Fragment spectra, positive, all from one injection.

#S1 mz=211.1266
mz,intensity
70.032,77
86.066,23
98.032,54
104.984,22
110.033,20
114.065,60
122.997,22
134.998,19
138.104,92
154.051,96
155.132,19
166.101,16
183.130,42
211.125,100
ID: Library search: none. No formula scored well. Retention 2.1 min.

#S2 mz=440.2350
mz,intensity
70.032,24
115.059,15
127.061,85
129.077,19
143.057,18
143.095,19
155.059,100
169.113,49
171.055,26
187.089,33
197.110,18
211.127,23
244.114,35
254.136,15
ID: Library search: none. No formula scored well. Retention 2.2 min.

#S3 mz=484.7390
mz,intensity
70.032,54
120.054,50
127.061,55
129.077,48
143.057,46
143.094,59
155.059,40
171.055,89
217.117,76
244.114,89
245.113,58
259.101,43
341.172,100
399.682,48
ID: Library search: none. No formula scored well. Retention 2.2 min.

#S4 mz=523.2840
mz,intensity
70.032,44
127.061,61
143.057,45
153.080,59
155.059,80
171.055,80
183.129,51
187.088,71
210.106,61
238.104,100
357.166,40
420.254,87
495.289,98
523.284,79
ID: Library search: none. No formula scored well. Neutral losses: CO to 495.289. Retention 2.3 min.

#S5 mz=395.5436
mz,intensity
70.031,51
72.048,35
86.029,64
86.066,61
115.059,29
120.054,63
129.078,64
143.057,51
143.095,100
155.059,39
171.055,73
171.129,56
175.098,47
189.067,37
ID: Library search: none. No formula scored well. Retention 2.5 min.

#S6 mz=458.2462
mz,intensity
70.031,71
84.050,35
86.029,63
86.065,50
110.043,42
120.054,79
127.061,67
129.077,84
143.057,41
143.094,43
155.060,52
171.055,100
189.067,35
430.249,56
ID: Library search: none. No formula scored well. Retention 2.6 min.

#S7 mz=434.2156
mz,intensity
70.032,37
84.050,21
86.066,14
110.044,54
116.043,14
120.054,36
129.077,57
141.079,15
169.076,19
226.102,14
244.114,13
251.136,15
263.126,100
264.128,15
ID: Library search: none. No formula scored well. Low-mass fragments fit 169.076 C11H9N2+. Retention 2.8 min.

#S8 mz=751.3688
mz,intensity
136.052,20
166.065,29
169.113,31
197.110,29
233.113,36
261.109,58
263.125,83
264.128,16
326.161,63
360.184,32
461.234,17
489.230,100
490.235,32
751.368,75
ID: Tentative composition C38H51N6O10+. The call may need more than this one scan. Confidence 0.72. Retention 3.1 min.
Candidates for C38H50N6O10 [M+H]+, with the chance of each: CC(C)C(NC(=O)C1CCCN1C(=O)C(N)Cc1ccc(O)cc1)C(=O)NC(CCC(=O)O)C(=O)N1CCCC1C(=O)NC(Cc1ccccc1)C(=O)O, p=49% | not listed, p=51%
Fragment ions: 136.052 = C8H8O2+• | 166.065 = C12H8N+ | 233.113 = C9H17N2O5+ | 261.109 = C11H13N6O2+ | 263.125 = C11H15N6O2+ | 326.161 = C17H20N5O2+ | 360.184 = C23H24N2O2+• | 461.234 = C18H33N6O8+ | 489.230 = C19H33N6O9+ | 751.368 = precursor

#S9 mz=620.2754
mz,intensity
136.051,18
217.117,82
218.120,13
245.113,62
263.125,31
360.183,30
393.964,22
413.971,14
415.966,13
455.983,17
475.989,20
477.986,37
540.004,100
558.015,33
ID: Tentative composition C29H42N5O8S+. The call may need more than this one scan. Some main peaks are unassigned, so the spectrum may be mixed. Retention 3.1 min.

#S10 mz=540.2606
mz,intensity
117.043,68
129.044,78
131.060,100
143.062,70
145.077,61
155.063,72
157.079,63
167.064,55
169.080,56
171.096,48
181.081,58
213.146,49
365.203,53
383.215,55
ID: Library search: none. No formula scored well. Low-mass fragments fit 131.060 C8H7N2+, 129.044 C8H5N2+. Retention 3.2 min.

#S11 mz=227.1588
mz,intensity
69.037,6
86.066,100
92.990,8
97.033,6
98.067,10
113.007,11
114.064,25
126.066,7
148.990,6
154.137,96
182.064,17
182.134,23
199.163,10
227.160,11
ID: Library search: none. No formula scored well. Neutral losses: CO to 199.163. Retention 3.3 min.

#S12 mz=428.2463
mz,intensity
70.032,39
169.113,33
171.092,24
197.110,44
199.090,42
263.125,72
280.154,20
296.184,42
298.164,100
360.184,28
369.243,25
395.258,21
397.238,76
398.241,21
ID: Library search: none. No formula scored well. Neutral losses: C5H8 to 360.184. Low-mass fragments fit 171.092 C11H11N2+. Retention 3.4 min.

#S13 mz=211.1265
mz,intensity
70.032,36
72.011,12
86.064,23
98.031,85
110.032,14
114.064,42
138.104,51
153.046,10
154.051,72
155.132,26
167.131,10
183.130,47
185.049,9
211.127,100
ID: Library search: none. No formula scored well. Retention 3.7 min.

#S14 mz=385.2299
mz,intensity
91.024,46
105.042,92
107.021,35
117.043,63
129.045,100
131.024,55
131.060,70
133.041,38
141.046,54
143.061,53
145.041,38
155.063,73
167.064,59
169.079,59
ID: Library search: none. No formula scored well. Low-mass fragments fit 131.060 C8H7N2+, 129.045 C8H5N2+. Retention 3.8 min.

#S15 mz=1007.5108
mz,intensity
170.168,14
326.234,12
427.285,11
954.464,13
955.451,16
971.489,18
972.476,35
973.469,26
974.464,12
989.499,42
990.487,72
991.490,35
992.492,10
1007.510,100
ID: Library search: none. No formula scored well. Neutral losses: H2O to 989.499, 2 H2O to 971.489. Retention 3.8 min.

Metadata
Organism: Bacillus sp.
Instrument: impact HD
Preparation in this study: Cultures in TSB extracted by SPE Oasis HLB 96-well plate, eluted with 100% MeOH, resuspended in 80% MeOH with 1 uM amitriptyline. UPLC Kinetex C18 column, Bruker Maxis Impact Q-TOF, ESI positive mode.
Material: culture extract of skin isolate
Medium: TSB
Setting: human skin isolate
Extract: SPE HLB, 100% MeOH elution
Data set: Human Skin Microbiome Isolates
